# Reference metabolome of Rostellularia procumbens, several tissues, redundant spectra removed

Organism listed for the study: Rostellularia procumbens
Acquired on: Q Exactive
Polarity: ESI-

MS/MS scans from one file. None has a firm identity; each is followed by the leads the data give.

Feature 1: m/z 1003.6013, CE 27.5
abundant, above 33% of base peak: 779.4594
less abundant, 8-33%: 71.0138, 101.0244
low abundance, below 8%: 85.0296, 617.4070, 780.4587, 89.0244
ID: Small ions: 101.0244 C4H5O3-, 85.0296 C4H5O2-, 71.0138 C3H3O2-.

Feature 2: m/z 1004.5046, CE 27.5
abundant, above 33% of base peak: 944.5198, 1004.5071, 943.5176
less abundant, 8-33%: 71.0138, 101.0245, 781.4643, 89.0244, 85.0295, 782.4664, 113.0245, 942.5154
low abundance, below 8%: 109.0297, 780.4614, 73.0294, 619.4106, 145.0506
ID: Small ions: 113.0245 C5H5O3-, 109.0297 C6H5O2-, 101.0245 C4H5O3-, 89.0244 C3H5O3-, 85.0295 C4H5O2-, 73.0294 C3H5O2-, 71.0138 C3H3O2-.

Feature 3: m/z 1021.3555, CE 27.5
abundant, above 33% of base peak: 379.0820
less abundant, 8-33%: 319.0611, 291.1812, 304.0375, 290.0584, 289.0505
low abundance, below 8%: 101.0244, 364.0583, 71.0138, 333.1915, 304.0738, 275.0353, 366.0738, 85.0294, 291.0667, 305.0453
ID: C48H61O24-; most likely C47H60O22 as [M+HCOO]-. No structure assigned.
Annotated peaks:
  71.0138 C3H3O2-
  85.0294 C4H5O2-
  101.0244 C4H5O3-
  291.0667 C18H11O4-
  291.1812 C14H27O6-
  319.0611 C19H11O5-
  333.1915 C16H29O7-
  379.0820 C21H15O7-
